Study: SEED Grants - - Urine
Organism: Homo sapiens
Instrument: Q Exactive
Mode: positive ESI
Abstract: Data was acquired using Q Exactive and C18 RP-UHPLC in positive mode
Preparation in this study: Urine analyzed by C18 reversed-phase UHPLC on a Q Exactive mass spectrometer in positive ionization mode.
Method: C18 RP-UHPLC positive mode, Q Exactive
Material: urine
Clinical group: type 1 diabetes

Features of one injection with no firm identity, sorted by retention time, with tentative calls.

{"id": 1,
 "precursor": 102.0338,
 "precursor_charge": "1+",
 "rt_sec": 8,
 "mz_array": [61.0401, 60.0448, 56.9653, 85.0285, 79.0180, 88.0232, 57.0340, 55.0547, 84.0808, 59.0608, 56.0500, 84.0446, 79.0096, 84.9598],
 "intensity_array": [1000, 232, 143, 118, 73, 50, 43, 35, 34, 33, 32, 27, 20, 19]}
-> No confident formula. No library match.

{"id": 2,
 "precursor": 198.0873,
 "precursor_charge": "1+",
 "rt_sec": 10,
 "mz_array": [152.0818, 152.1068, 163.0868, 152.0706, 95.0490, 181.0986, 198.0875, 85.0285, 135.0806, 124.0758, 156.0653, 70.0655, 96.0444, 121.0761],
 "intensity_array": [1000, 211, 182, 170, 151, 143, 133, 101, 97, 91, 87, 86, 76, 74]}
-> Likely formula C8H11N3O3 ([M+H]+, ion C8H12N3O3+).
Assigned peaks: 198.0875 precursor | 156.0653 C7H10NO3+ | 152.0818 C7H10N3O+ | 124.0758 C7H10NO+ | 121.0761 C7H9N2+ | 96.0444 C5H6NO+ | 95.0490 C6H7O+ | 85.0285 C4H5O2+ | 70.0655 C4H8N+
Ranked candidates for C8H11N3O3 [M+H]+: N-Acetylhistidine, CC(=O)NC(Cc1cnc[nH]1)C(=O)O, p=0.23 | other, p=0.77

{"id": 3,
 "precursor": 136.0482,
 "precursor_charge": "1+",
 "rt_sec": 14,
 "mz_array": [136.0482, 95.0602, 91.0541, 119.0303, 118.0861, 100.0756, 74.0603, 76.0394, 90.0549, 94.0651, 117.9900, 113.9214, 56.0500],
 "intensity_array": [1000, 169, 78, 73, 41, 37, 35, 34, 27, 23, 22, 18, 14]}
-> Composition C4H7N3NaO+; not identified further. Possibly formed in the source.

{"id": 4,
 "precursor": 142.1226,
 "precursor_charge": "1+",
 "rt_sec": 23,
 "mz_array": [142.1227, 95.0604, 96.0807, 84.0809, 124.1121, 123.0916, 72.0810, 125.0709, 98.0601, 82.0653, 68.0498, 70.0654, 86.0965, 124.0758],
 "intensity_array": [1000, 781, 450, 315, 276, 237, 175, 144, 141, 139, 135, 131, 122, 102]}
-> Composition C8H16NO+; not identified further.
Assigned peaks: 142.1227 precursor | 124.1121 C8H14N+ | 98.0601 C5H8NO+ | 96.0807 C6H10N+ | 86.0965 C5H12N+ | 84.0809 C5H10N+ | 82.0653 C5H8N+ | 72.0810 C4H10N+ | 70.0654 C4H8N+ | 68.0498 C4H6N+

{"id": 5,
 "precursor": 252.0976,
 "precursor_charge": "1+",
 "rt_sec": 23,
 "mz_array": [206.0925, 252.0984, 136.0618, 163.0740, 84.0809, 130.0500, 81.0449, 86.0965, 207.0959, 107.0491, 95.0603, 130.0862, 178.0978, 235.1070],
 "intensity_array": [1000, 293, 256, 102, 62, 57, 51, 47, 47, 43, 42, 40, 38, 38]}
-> Best ion formula, uncertain: C11H14N3O4+. Class: Carboxylic acids and derivatives.
Assigned peaks: 252.0984 precursor | 206.0925 C10H12N3O2+ | 163.0740 C8H9N3O+• | 130.0500 C5H8NO3+ | 107.0491 C7H7O+ | 95.0603 C5H7N2+ | 84.0809 C5H10N+ | 81.0449 C4H5N2+

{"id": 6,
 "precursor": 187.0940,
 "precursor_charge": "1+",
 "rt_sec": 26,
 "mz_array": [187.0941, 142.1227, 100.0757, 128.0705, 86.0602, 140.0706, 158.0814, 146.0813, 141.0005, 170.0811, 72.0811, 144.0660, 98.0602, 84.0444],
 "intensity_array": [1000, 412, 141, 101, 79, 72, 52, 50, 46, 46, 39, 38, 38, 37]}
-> By mass alone: 158.0814 C7H12NO3+, 146.0813 C6H12NO3+, 144.0660 C6H10NO3+, 140.0706 C7H10NO2+, 128.0705 C6H10NO2+. No confident formula. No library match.

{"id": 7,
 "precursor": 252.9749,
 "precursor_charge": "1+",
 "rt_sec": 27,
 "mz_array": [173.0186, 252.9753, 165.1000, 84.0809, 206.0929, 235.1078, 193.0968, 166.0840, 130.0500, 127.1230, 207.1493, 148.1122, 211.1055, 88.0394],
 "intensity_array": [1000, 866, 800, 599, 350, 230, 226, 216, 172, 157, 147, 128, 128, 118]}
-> Mass differences fit SO3 to 173.0186. No confident formula. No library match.

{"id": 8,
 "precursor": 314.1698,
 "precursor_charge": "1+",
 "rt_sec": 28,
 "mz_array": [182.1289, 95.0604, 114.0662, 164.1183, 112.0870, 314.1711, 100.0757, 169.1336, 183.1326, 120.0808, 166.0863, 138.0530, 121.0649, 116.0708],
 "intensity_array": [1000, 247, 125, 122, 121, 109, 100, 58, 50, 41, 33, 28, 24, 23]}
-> Likely formula C14H23N3O5 ([M+H]+, ion C14H24N3O5+). This scan alone may not settle the call.
Assigned peaks: 314.1711 precursor | 182.1289 C9H16N3O+ | 169.1336 C9H17N2O+ | 164.1183 C9H14N3+ | 120.0808 C8H10N+ | 114.0662 C4H8N3O+ | 112.0870 C5H10N3+ | 100.0757 C5H10NO+ | 95.0604 C5H7N2+

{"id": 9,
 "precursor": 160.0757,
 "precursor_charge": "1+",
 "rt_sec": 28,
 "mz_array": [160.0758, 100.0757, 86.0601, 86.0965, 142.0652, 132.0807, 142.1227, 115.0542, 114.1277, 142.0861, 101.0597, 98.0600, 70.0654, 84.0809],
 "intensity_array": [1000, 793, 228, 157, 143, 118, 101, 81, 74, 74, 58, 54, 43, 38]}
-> Best ion formula, uncertain: C10H10NO+. This spectrum alone may not be enough to confirm it.

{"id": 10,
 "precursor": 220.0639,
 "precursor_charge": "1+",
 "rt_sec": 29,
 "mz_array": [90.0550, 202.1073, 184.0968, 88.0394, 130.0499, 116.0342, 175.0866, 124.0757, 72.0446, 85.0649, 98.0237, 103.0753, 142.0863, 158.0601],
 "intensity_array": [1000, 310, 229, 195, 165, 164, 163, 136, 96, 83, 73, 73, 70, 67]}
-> Likely formula C8H13NO4S ([M+H]+, ion C8H14NO4S+). This scan alone may not settle the call.
Assigned peaks: 142.0863 C7H12NO2+ | 130.0499 C5H8NO3+ | 124.0757 C7H10NO+ | 116.0342 C4H6NO3+ | 103.0753 C5H11O2+ | 98.0237 C4H4NO2+ | 90.0550 C3H8NO2+ | 88.0394 C3H6NO2+ | 85.0649 C5H9O+ | 72.0446 C3H6NO+
Ranked candidates for C8H13NO4S [M+H]+: N-acetylalliin, C=CCS(=O)CC(NC(C)=O)C(=O)O, p=0.10 | other, p=0.90

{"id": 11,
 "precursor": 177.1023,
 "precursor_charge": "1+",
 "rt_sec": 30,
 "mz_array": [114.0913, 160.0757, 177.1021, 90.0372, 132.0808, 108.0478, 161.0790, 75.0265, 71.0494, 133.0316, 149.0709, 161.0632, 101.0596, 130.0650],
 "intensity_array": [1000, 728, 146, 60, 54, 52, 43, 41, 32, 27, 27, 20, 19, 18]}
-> Likely formula C10H12N2O ([M+H]+, ion C10H13N2O+).

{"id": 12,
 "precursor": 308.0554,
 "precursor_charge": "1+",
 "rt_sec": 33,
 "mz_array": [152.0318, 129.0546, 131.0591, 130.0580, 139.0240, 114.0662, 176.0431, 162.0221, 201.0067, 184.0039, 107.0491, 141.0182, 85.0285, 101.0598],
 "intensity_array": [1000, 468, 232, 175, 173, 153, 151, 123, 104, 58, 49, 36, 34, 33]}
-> Likely formula C12H15NO5S ([M+Na]+, ion C12H15NNaO5S+). Class: Carboxylic acids and derivatives.
Assigned peaks: 184.0039 C5H7NNaO3S+ | 162.0221 C5H8NO3S+ | 152.0318 C5H7NNaO3+ | 129.0546 C6H9O3+ | 107.0491 C7H7O+
Ranked candidates for C12H15NO5S [M+Na]+: CC(=O)NC(C[S+]([O-])Cc1ccccc1O)C(=O)O (in silico), p=0.07 | CC(=O)NC(CS(=O)Cc1cccc(O)c1)C(=O)O, p=0.07 | other, p=0.86

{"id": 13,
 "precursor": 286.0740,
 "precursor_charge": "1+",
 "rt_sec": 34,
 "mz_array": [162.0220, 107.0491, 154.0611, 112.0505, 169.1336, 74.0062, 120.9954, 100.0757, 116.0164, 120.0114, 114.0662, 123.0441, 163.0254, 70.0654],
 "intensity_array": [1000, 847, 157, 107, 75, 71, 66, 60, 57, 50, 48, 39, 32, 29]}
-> Likely formula C12H15NO5S ([M+H]+, ion C12H16NO5S+).
Assigned peaks: 162.0220 C5H8NO3S+ | 120.9954 C3H5O3S+ | 120.0114 C3H6NO2S+ | 116.0164 C4H6NOS+ | 107.0491 C7H7O+ | 100.0757 C5H10NO+ | 74.0062 C2H4NS+

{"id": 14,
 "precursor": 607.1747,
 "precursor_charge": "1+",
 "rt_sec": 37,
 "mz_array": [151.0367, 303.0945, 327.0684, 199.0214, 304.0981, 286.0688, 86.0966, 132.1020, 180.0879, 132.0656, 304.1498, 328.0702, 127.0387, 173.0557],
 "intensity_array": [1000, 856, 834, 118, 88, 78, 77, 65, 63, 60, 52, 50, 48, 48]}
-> By mass alone: 132.1020 C6H14NO2+, 132.0656 C5H10NO3+, 86.0966 C5H12N+. No confident formula. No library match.

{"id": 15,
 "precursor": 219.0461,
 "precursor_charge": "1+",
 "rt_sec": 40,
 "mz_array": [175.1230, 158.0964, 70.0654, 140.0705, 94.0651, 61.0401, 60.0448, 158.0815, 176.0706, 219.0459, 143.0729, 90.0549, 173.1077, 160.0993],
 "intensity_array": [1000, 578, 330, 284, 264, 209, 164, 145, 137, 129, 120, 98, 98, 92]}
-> No confident formula. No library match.

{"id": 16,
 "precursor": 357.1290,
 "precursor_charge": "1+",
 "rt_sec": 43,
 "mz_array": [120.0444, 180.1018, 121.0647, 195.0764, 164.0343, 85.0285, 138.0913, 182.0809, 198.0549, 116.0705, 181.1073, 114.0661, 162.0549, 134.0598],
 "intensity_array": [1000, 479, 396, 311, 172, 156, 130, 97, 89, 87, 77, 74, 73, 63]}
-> Likely formula C15H20N2O8 ([M+H]+, ion C15H21N2O8+). Class: Carboxylic acids and derivatives.
Assigned peaks: 198.0549 C12H8NO2+ | 195.0764 C9H11N2O3+ | 182.0809 C9H12NO3+ | 180.1018 C10H14NO2+ | 164.0343 C8H6NO3+ | 162.0549 C9H8NO2+ | 138.0913 C8H12NO+ | 134.0598 C8H8NO+ | 121.0647 C8H9O+ | 120.0444 C7H6NO+ | 116.0705 C5H10NO2+ | 85.0285 C4H5O2+
Ranked candidates for C15H20N2O8 [M+H]+: O=C(O)CNC(=O)c1ccccc1NC1OC(CO)C(O)C(O)C1O (in silico), p=0.13 | O=C(O)CNC(=O)c1ccc(NC2OC(CO)C(O)C(O)C2O)cc1 (in silico), p=0.03 | other, p=0.84

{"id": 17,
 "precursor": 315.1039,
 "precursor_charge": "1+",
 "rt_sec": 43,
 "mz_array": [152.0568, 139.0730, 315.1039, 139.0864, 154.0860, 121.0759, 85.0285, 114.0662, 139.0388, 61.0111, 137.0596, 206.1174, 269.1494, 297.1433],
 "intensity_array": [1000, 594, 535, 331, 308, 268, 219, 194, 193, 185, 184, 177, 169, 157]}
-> Mass differences fit C6H8O6 to 139.0730. By mass alone: 139.0388 C7H7O3+, 114.0662 C4H8N3O+, 85.0285 C4H5O2+. No confident formula. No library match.

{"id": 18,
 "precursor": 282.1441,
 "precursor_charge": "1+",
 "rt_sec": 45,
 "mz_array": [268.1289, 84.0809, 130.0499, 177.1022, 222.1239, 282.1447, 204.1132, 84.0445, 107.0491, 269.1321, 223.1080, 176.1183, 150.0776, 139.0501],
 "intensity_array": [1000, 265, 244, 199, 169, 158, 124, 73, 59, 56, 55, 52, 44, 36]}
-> Mass differences fit C2H4O2 to 222.1239. By mass alone: 130.0499 C5H8NO3+, 107.0491 C7H7O+, 84.0809 C5H10N+, 84.0445 C4H6NO+. Possible markers: 84.0809 (lysine or pipecolate immonium). Formula candidates: C13H20N3O4+ (87% of fragment height). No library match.

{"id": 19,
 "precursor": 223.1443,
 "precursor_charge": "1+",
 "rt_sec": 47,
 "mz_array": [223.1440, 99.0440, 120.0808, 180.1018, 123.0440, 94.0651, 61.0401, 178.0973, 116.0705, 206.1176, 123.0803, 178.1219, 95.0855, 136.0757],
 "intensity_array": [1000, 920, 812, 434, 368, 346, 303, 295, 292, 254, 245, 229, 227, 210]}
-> Best ion formula, uncertain: C12H19N2O2+.
Assigned peaks: 223.1440 precursor | 206.1176 C12H16NO2+ | 180.1018 C10H14NO2+ | 178.1219 C11H16NO+ | 136.0757 C8H10NO+ | 123.0803 C8H11O+ | 123.0440 C7H7O2+ | 120.0808 C8H10N+ | 116.0705 C5H10NO2+ | 99.0440 C5H7O2+ | 95.0855 C7H11+ | 94.0651 C6H8N+

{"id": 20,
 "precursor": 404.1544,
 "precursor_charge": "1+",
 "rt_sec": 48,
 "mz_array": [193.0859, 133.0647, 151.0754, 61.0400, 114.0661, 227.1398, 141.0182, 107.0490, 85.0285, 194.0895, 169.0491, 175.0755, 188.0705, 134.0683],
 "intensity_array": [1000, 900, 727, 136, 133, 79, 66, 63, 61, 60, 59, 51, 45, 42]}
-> By mass alone: 141.0182 C6H5O4+, 114.0661 C4H8N3O+, 107.0490 C7H7O+, 85.0285 C4H5O2+. No confident formula. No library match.

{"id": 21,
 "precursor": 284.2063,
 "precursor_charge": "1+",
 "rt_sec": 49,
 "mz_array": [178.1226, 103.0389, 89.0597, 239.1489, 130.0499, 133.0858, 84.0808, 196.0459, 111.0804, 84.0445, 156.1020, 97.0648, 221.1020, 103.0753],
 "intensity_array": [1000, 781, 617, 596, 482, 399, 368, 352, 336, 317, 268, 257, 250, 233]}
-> Best ion formula, uncertain: C12H30NO6+. This scan alone may not settle the call.
Assigned peaks: 239.1489 C10H23O6+ | 156.1020 C8H14NO2+ | 133.0858 C6H13O3+ | 111.0804 C7H11O+ | 103.0753 C5H11O2+ | 103.0389 C4H7O3+ | 97.0648 C6H9O+ | 89.0597 C4H9O2+

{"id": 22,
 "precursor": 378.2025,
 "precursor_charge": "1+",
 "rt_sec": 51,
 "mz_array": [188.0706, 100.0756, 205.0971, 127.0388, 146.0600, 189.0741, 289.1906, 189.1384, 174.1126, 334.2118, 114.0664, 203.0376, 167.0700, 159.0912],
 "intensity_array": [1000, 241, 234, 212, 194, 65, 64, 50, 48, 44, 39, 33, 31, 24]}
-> Formula candidates: C19H28N3O5+ (94% of fragment height). If right, neutral C19H27N3O5, [M+H]+. Assuming C19H28N3O5+: fragments: 334.2118 C18H28N3O3+, 289.1906 C17H25N2O2+, 205.0971 C11H13N2O2+, 189.1384 C12H17N2+, 188.0706 C11H10NO2+, 174.1126 C8H16NO3+, 146.0600 C9H8NO+, 127.0388 C6H7O3+, 100.0756 C5H10NO+. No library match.

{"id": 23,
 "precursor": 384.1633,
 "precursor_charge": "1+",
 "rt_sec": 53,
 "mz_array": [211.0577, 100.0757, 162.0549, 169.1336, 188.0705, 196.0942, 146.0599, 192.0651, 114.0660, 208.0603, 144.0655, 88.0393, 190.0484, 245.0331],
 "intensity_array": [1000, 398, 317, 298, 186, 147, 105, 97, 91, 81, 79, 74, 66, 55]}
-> By mass alone: 169.1336 C9H17N2O+, 144.0655 C6H10NO3+, 114.0660 C4H8N3O+, 100.0757 C5H10NO+, 88.0393 C3H6NO2+. No confident formula. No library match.

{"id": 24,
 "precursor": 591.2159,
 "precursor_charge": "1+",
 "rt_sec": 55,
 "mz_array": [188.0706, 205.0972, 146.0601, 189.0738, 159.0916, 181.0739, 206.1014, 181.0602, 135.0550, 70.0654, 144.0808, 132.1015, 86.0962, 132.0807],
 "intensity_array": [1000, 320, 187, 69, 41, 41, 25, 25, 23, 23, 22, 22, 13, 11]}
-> Best ion formula, uncertain: C28H35N2O12+.
Assigned peaks: 205.0972 C11H13N2O2+ | 188.0706 C11H10NO2+ | 159.0916 C10H11N2+ | 146.0601 C9H8NO+

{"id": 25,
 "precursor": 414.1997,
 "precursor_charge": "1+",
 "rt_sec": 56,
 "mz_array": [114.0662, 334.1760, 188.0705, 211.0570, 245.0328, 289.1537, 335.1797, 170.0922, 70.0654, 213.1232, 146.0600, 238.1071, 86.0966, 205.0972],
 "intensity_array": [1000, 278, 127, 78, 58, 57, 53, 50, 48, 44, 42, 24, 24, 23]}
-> By mass alone: 170.0922 C7H12N3O2+, 114.0662 C4H8N3O+. Formula candidates: C20H29N3NaO5+ (88% of fragment height). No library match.

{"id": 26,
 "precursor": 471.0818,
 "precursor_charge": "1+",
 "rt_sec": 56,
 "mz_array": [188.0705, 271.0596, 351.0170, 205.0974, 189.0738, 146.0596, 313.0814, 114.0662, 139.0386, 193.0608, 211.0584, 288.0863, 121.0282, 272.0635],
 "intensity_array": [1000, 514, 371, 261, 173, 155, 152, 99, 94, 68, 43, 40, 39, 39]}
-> By mass alone: 139.0386 C7H7O3+, 114.0662 C4H8N3O+. No confident formula. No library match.

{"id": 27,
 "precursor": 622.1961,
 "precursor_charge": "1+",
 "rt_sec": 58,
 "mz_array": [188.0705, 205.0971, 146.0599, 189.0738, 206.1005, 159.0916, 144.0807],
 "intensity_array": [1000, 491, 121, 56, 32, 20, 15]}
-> No confident formula. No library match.

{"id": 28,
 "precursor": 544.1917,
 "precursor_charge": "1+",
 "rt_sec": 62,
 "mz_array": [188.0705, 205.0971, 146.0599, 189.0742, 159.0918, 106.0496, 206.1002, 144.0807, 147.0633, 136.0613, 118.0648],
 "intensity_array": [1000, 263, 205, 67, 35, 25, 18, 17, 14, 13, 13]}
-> Formula candidates: C26H30N3O10+ (92% of fragment height). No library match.

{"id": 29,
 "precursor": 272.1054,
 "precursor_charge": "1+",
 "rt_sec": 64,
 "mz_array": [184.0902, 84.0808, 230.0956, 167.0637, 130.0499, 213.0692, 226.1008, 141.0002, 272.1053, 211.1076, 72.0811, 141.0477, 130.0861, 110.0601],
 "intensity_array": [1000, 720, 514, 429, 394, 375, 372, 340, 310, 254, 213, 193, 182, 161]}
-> Likely formula C11H17N3O3S ([M+H]+, ion C11H18N3O3S+).
Assigned peaks: 272.1053 precursor | 230.0956 C9H16N3O2S+ | 226.1008 C10H16N3OS+ | 213.0692 C9H13N2O2S+ | 211.1076 C10H15N2O3+ | 184.0902 C8H14N3S+ | 167.0637 C8H11N2S+ | 141.0477 C6H9N2S+ | 141.0002 C6H5O2S+ | 130.0861 C6H12NO2+ | 130.0499 C5H8NO3+ | 110.0601 C6H8NO+ | 84.0808 C5H10N+ | 72.0811 C4H10N+
